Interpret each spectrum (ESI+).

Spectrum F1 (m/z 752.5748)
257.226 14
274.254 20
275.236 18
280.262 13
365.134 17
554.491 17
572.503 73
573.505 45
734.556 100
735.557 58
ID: Probably HexCer 37:4;O3, C43H77NO9, as [M+H]+. Estimated probability 0.82. RT = 11.1 min.
Assigned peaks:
734.556 C43H76NO8+ (loss of H2O)
573.505 C34H69O6+
572.503 C37H66NO3+
554.491 C37H64NO2+
280.262 C18H34NO+
275.236 C19H31O+
274.254 C19H32N+
257.226 C19H29+

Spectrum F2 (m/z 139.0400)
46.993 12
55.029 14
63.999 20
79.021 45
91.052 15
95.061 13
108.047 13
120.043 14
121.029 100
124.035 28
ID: Likely formula C7H6O3 ([M+H]+, ion C7H7O3+). Some main peaks are unassigned, so the spectrum may be mixed. RT = 10.2 min

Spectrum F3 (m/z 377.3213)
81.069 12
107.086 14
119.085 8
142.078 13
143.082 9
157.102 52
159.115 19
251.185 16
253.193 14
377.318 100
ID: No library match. Formula: undetermined. Low-mass fragments fit 119.085 C9H11+, 81.069 C6H9+. RT = 9.5 min

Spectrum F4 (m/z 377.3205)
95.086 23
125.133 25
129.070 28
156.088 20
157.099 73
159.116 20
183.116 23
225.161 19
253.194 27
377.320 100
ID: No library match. Formula: undetermined. Low-mass fragments fit 159.116 C12H15+, 129.070 C10H9+, 125.133 C9H17+, 95.086 C7H11+. RT = 11.2 min

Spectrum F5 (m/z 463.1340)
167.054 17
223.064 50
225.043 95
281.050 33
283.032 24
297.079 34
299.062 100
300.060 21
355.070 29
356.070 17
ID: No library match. Formula: undetermined. RT = 9.9 min

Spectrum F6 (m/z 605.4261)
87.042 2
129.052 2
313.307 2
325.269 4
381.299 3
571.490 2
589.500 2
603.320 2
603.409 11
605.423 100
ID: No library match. Formula: undetermined. RT = 11.2 min

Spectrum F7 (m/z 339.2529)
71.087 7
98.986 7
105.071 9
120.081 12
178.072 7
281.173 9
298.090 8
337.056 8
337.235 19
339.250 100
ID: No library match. Formula: undetermined. Low-mass fragments fit 120.081 C8H10N+. Possible markers: 120.081 (phenylalanine immonium). RT = 8.3 min

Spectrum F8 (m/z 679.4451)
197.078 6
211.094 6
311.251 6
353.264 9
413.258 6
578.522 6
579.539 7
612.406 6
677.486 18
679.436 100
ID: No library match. Formula: undetermined. RT = 11.0 min

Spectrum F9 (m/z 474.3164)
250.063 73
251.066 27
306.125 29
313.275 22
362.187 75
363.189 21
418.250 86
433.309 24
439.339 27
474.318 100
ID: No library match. Formula: undetermined. Mass differences fit C4H8 to 418.250. RT = 10.5 min

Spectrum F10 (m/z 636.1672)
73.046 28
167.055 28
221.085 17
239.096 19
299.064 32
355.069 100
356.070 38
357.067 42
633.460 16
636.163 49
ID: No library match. Formula: undetermined. RT = 11.3 min

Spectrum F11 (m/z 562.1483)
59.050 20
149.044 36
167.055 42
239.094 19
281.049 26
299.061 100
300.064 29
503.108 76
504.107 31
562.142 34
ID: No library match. Formula: undetermined. Low-mass fragments fit 59.050 C3H7O+. RT = 10.9 min

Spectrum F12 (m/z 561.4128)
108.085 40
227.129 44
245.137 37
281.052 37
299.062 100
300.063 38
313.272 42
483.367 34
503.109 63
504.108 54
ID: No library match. Formula: undetermined. RT = 10.8 min

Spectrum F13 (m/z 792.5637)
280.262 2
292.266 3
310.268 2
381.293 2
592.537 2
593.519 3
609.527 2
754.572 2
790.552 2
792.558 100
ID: Best ion formula, uncertain: C43H79NNaO10+. This ion alone may not settle the call. RT = 10.6 min

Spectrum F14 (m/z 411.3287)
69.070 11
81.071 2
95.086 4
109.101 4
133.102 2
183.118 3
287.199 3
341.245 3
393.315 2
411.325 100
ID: Likely formula C28H42O2 ([M+H]+, ion C28H43O2+). Estimated probability 0.72. RT = 10.3 min.
Assigned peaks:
411.325 C28H43O2+ (precursor)
393.315 C28H41O+ (loss of H2O)
341.245 C23H33O2+ (loss of C5H10)
287.199 C19H27O2+
109.101 C8H13+
95.086 C7H11+
69.070 C5H9+
Candidates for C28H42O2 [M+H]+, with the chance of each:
cyathisterone, CC(C)C(C)C=CC(C)C1CCC2C3=CC(=O)C4CC(=O)CCC4(C)C3CCC21C: 0.19
CC(C)C(C)C=CC(C)C1CCC2C3=C(CCC21C)C1(C)CCC(O)CC1=CC3=O: 0.07
not listed: 0.74

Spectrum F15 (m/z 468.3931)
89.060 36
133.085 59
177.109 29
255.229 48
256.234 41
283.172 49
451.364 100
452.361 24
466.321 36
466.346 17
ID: Likely formula C24H50O7 ([M+NH4]+, ion C24H54NO7+). RT = 10.8 min

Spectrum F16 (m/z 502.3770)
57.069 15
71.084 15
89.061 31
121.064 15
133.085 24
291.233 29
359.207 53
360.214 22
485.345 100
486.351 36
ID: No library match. Formula: undetermined. Mass differences fit NH3 to 485.345. Low-mass fragments fit 71.084 C5H11+, 57.069 C4H9+. RT = 10.0 min

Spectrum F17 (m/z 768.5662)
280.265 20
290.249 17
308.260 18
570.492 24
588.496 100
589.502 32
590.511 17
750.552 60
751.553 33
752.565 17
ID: A weak lead: HexCer 37:4;O4, C43H77NO10, [M+H]+. Estimated probability 0.54. RT = 11.2 min.
Assigned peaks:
751.553 C43H77NO9+•
750.552 C43H76NO9+ (loss of H2O)
590.511 C37H68NO4+
588.496 C37H66NO4+
290.249 C19H32NO+

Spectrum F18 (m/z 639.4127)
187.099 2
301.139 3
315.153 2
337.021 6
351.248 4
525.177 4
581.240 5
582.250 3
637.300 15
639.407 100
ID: Best ion formula, uncertain: C33H60NaO10+. This ion alone may not settle the call. RT = 10.2 min

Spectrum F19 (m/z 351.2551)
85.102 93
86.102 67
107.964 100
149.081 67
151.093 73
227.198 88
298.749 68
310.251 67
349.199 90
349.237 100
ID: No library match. Formula: undetermined. Low-mass fragments fit 85.102 C6H13+. RT = 10.0 min

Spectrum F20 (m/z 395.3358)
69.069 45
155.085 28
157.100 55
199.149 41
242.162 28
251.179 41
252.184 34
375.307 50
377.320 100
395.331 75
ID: Best ion formula, uncertain: C28H43O+. RT = 9.7 min

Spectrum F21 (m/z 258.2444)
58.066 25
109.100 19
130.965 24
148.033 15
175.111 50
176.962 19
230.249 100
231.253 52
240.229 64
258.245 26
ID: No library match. Formula: undetermined. RT = 9.9 min

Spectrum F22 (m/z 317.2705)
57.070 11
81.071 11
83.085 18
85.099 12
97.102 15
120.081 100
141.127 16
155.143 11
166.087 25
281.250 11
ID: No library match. Formula: undetermined. Low-mass fragments fit 155.143 C10H19O+, 120.081 C8H10N+, 97.102 C7H13+, 83.085 C6H11+, 57.070 C4H9+. Possible markers: 120.081 (phenylalanine immonium). RT = 8.2 min

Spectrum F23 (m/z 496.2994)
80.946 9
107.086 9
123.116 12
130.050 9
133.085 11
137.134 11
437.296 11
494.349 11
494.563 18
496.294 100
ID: Best ion formula, uncertain: C28H44NNaO3P+. This ion alone may not settle the call. RT = 10.4 min

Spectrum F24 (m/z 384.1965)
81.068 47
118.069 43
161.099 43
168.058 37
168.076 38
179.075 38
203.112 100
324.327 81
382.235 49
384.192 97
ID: Ion formula C24H27NNaO2+; adduct and structure open. This ion alone may not settle the call. Some main peaks are unassigned, so the spectrum may be mixed. RT = 10.1 min

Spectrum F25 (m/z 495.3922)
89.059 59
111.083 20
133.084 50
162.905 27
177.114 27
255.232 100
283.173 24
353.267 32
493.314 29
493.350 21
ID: Best ion formula, uncertain: C26H55O8+. RT = 10.9 min

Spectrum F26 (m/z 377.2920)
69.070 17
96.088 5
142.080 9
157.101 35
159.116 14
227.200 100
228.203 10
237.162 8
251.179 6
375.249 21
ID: Likely 2-[2-[2-(2-hydroxyethoxy)ethoxy]ethoxy]ethyl dodecanoate, CCCCCCCCCCCC(=O)OCCOCCOCCOCCO or a close isomer (C20H40O6, [M+H]+). Estimated probability 0.70. RT = 9.9 min.
Assigned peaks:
227.200 C14H27O2+
159.116 C12H15+
157.101 C12H13+
69.070 C5H9+
Candidates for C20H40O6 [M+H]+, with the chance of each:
2-[2-[2-(2-hydroxyethoxy)ethoxy]ethoxy]ethyl dodecanoate, CCCCCCCCCCCC(=O)OCCOCCOCCOCCO: 0.70
not listed: 0.30

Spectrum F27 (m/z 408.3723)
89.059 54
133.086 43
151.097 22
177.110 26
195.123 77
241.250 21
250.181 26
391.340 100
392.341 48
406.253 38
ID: Likely formula C22H46O5 ([M+NH4]+, ion C22H50NO5+). Estimated probability 0.75. RT = 11.6 min.
Assigned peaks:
391.340 C22H47O5+ (loss of NH3)
195.123 C8H19O5+
Candidates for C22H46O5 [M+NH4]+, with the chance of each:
2-[2-[2-(2-tetradecoxyethoxy)ethoxy]ethoxy]ethanol, CCCCCCCCCCCCCCOCCOCCOCCOCCO: 0.44
not listed: 0.56

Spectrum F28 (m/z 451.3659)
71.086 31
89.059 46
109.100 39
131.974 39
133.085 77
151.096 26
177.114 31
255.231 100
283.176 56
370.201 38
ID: Likely formula C24H50O7 ([M+H]+, ion C24H51O7+). Some main peaks are unassigned, so the spectrum may be mixed. RT = 10.8 min

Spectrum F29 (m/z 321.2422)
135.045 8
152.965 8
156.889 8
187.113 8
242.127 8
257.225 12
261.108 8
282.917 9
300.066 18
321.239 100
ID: Ion formula C18H34NaO3+; adduct and structure open. This ion alone may not settle the call. RT = 9.7 min

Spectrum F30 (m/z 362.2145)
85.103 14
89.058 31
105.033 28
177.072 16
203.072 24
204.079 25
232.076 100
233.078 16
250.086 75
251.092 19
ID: Tentatively Octocrylene, CCCCC(CC)COC(=O)C(C#N)=C(c1ccccc1)c1ccccc1 (C24H27NO2, [M+H]+). Class: Benzene and substituted derivatives. Estimated probability 0.61. RT = 10.1 min.
Assigned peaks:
250.086 C16H12NO2+
232.076 C16H10NO+
204.079 C15H10N+
203.072 C15H9N+•
105.033 C7H5O+
Candidates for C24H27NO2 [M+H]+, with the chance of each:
Octocrylene, CCCCC(CC)COC(=O)C(C#N)=C(c1ccccc1)c1ccccc1: 0.61
not listed: 0.39

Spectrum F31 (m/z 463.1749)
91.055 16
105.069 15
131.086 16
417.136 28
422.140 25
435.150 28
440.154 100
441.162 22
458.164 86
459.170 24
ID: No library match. Formula: undetermined. Low-mass fragments fit 131.086 C10H11+, 105.069 C8H9+, 91.055 C7H7+. Possible markers: 91.055 (benzyl or tropylium). RT = 8.1 min

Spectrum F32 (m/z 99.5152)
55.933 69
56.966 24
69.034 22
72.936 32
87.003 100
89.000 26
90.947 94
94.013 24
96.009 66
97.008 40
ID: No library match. Formula: undetermined. RT = 9.2 min

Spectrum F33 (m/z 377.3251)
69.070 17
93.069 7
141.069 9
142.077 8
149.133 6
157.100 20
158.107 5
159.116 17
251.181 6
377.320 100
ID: Best ion formula, uncertain: C28H41+. This scan alone may not settle the call. Estimated probability 0.80. RT = 9.6 min.
Assigned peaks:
377.320 C28H41+ (precursor)
159.116 C12H15+
157.100 C12H13+
149.133 C11H17+
142.077 C11H10+•
141.069 C11H9+
93.069 C7H9+
69.070 C5H9+

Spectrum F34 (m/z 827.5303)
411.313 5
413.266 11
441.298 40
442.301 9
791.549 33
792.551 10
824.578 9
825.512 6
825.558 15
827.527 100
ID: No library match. Formula: undetermined. RT = 11.4 min

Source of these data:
Mass spectrometer: Xevo G2 Q-Tof
Study design: Saprobic Stachybotrys fungi isolated from semi-arid regions of Brazil were cultured with different additives, likely to induce spirolactam/spirolactone metabolites. Each treatment has a matching blank (medium) sample.
Treatment: alanine
Run type: medium control
Project: Stachybotrys at
Repository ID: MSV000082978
